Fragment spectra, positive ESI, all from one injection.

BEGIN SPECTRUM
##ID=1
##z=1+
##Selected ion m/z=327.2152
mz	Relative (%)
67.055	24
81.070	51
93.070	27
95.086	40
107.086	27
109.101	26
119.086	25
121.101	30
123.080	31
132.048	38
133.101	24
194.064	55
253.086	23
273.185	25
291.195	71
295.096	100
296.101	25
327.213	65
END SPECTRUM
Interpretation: Precursor loses 2 H2O to 291.195, 3 H2O to 273.185. By mass alone: 109.101 C8H13+, 107.086 C8H11+, 95.086 C7H11+, 93.070 C7H9+, 81.070 C6H9+. Formula: undetermined. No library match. Observed at 3.4 min.

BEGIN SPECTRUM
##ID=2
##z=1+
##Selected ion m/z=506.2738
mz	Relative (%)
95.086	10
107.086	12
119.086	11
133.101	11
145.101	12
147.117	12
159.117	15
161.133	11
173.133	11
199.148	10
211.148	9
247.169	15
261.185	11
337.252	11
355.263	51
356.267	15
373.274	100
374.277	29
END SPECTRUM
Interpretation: By mass alone: 161.133 C12H17+, 159.117 C12H15+, 147.117 C11H15+, 145.101 C11H13+, 107.086 C8H11+. Tentative formulas, best first: C25H41NNaO8+, score 0.08. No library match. Observed at 3.4 min.

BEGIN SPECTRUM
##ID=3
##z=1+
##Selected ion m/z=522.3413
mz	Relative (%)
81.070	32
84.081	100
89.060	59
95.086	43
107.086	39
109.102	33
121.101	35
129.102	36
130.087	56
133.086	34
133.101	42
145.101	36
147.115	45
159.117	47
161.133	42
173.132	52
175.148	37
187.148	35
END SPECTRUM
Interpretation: Ion formula probably C29H48NO7+. This ion alone may not settle the call. Observed at 3.4 min.

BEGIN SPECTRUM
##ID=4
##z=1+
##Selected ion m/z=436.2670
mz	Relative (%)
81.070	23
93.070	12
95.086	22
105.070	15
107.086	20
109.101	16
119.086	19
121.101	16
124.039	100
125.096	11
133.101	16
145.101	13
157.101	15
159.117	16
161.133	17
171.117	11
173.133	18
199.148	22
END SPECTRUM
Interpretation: By mass alone: 173.133 C13H17+, 119.086 C9H11+, 107.086 C8H11+, 95.086 C7H11+, 81.070 C6H9+. Tentative formulas, best first: C24H38NO6+, score 0.28. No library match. Observed at 3.4 min.

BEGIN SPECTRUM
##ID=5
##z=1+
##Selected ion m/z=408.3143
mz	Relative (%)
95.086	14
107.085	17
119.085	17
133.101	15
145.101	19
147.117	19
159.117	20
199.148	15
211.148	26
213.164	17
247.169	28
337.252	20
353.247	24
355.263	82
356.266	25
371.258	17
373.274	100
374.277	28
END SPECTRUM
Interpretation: By mass alone: 159.117 C12H15+, 147.117 C11H15+, 145.101 C11H13+, 119.085 C9H11+, 107.085 C8H11+. Formula: undetermined. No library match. Observed at 3.4 min.

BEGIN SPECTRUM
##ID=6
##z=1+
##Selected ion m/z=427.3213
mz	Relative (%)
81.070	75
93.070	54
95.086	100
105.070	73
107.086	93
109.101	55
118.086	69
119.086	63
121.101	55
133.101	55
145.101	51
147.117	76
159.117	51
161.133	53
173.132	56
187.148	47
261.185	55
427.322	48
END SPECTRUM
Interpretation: By mass alone: 147.117 C11H15+, 107.086 C8H11+, 105.070 C8H9+, 95.086 C7H11+, 81.070 C6H9+. Formula: undetermined. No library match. Observed at 3.4 min.

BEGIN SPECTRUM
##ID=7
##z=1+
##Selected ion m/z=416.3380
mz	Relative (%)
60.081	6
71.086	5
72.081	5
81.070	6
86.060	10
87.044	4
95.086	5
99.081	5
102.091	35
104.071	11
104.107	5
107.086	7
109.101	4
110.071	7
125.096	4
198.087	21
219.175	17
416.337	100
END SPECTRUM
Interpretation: By mass alone: 107.086 C8H11+, 104.071 C4H10NO2+, 86.060 C4H8NO+, 81.070 C6H9+, 60.081 C3H10N+. Formula: undetermined. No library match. Observed at 3.4 min.

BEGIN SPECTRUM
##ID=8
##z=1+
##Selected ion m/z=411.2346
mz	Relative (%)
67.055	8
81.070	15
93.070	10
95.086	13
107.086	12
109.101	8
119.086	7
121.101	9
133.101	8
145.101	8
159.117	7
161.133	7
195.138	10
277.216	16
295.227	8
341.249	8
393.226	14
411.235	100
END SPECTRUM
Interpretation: Precursor loses H2O to 393.226. By mass alone: 109.101 C8H13+, 107.086 C8H11+, 95.086 C7H11+, 93.070 C7H9+, 81.070 C6H9+. Formula: undetermined. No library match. Observed at 3.4 min.

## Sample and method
Organism: Mus musculus
MS platform: Q Exactive
Study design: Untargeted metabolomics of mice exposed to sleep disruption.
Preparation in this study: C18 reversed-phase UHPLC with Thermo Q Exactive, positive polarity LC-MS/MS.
Treatment: sleep disruption (group not specified)
Strain: C57BL/6N
Method: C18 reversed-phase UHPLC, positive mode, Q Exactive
Dataset: ONR MouseStudy
MassIVE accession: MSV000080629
